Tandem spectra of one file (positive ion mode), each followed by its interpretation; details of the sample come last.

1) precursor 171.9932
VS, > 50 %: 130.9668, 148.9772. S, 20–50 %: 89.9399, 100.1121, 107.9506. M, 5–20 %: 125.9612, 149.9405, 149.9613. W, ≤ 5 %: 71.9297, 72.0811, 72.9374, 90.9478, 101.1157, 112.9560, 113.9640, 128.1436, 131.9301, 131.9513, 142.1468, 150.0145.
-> Reads as inorganic or metal-containing ion. Retention time: 0.1 min.

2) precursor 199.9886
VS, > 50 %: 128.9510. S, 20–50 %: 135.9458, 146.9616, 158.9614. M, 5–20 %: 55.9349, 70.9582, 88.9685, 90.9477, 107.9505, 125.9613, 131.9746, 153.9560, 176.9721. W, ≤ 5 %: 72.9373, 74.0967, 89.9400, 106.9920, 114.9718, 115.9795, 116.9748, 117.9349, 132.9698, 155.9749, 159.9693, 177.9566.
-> Reads as inorganic or metal-containing ion. Retention time: 0.1 min.

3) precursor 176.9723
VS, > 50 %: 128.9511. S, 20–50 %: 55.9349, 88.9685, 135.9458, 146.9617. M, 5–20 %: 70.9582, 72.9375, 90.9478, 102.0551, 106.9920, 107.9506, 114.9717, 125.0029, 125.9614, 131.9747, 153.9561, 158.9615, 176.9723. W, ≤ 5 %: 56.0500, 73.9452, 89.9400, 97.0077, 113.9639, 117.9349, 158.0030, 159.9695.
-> Reads as inorganic or metal-containing ion. Retention time: 0.1 min.

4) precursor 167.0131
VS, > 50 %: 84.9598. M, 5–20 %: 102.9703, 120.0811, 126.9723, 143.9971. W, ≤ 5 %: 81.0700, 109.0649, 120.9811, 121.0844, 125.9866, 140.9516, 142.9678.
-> Probably not a sample metabolite as such: calcium adduct ion, CaC5H7N2O2+. Retention time: 0.1 min.

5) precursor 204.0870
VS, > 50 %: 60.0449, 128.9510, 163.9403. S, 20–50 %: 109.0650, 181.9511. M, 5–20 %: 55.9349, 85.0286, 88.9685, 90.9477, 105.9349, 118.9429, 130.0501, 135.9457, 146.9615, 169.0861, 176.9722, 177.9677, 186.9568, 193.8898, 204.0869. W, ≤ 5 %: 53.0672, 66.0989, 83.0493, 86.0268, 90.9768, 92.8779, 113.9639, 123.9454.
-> The ion is C8H14NO5+. This scan alone may not settle the call. Some main peaks are unassigned, so the spectrum may be mixed. Retention time: 0.1 min.

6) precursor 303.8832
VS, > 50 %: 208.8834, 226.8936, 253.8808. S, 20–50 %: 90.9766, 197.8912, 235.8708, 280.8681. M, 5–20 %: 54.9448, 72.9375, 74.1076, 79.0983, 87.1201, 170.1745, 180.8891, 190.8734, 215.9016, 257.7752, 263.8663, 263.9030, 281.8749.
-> Reads as inorganic or metal-containing ion. Retention time: 0.2 min.

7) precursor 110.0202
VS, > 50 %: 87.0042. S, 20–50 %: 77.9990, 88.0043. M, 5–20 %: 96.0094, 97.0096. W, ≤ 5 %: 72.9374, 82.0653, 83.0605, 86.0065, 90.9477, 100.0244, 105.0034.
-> Probably not a sample metabolite as such: magnesium adduct ion, MgC2H4N3O+. Retention time: 0.2 min.

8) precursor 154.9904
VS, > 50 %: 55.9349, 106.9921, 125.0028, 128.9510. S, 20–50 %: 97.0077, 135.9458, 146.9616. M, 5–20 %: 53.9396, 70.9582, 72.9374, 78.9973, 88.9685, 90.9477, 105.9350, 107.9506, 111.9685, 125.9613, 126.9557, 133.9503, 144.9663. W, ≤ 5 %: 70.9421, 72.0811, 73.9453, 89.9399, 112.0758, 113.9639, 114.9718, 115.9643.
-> Reads as inorganic or metal-containing ion. Retention time: 0.2 min.

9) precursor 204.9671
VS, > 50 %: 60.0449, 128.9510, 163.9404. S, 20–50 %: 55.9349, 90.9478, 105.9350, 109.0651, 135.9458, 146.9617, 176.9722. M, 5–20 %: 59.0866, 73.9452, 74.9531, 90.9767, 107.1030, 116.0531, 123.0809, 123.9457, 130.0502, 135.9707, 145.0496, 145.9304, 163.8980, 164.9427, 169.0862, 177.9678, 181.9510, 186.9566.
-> Reads as inorganic or metal-containing ion. Retention time: 0.2 min.

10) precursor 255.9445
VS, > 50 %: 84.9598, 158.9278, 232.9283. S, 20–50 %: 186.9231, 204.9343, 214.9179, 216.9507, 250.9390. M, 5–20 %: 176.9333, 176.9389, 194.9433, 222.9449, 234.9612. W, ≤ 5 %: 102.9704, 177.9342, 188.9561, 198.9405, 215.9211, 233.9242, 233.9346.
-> Reads as inorganic or metal-containing ion. Retention time: 0.2 min.

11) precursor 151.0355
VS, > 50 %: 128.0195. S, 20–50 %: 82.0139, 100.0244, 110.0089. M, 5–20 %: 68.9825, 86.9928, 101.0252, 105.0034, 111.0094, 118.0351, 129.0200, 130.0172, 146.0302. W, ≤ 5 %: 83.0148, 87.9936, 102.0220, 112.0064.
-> Probably not a sample metabolite as such: magnesium adduct ion, MgC5H7N2O2+. Retention time: 0.2 min.

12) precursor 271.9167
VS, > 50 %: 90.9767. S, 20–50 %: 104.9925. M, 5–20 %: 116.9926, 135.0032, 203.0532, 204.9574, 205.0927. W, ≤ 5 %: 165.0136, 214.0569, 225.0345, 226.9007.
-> Reads as inorganic or metal-containing ion. This scan alone may not settle the call. Retention time: 0.2 min.

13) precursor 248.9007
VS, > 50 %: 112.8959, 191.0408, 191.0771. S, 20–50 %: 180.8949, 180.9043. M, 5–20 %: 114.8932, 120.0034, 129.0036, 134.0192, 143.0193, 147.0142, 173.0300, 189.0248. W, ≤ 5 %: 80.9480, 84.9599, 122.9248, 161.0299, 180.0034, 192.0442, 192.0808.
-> Reads as inorganic or metal-containing ion. This scan alone may not settle the call. Retention time: 0.2 min.

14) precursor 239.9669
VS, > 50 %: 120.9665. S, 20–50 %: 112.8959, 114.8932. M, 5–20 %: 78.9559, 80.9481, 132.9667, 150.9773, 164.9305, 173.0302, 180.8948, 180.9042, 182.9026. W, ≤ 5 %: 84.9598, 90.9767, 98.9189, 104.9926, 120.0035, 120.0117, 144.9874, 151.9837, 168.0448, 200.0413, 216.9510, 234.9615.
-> Reads as inorganic or metal-containing ion. Retention time: 0.2 min.

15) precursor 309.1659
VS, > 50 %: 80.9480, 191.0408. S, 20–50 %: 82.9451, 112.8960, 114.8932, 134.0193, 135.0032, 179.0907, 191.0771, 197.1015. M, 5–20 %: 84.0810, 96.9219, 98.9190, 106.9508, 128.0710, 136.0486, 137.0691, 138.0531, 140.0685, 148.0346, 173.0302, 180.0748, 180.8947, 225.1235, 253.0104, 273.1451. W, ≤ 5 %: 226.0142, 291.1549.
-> The ion is C12H25N2O7+. This scan alone may not settle the call. Some main peaks are unassigned, so the spectrum may be mixed. Retention time: 0.2 min.

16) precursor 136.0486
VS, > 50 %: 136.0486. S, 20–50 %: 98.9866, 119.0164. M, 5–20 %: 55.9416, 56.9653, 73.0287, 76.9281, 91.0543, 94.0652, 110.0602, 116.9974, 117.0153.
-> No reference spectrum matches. No confident formula. Small ions: 73.0287 C3H5O2+. Retention time: 0.3 min.

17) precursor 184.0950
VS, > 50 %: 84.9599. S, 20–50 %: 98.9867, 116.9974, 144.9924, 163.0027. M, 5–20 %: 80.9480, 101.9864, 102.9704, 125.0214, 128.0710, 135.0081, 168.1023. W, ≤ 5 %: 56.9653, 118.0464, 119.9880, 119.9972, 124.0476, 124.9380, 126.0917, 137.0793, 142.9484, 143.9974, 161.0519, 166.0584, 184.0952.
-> The ion is C7H15NNaO3+. This scan alone may not settle the call. Some main peaks are unassigned, so the spectrum may be mixed. Retention time: 0.3 min.

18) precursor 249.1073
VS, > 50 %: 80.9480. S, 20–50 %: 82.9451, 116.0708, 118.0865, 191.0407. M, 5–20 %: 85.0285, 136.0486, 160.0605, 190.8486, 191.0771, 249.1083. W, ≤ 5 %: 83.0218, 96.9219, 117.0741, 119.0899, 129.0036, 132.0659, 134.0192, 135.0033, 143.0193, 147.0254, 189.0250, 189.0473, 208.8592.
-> Best ion formula, uncertain: C8H14N6NaO2+. Some main peaks are unassigned, so the spectrum may be mixed. Retention time: 0.3 min.

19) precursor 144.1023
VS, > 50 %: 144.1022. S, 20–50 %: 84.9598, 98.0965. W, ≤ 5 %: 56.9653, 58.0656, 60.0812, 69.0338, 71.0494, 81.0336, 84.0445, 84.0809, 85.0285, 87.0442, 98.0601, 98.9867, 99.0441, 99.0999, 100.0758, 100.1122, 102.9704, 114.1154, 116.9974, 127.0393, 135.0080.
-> The ion is C7H14NO2+. Retention time: 0.3 min.

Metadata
Sample origin: Homo sapiens
MS platform: Q Exactive
Study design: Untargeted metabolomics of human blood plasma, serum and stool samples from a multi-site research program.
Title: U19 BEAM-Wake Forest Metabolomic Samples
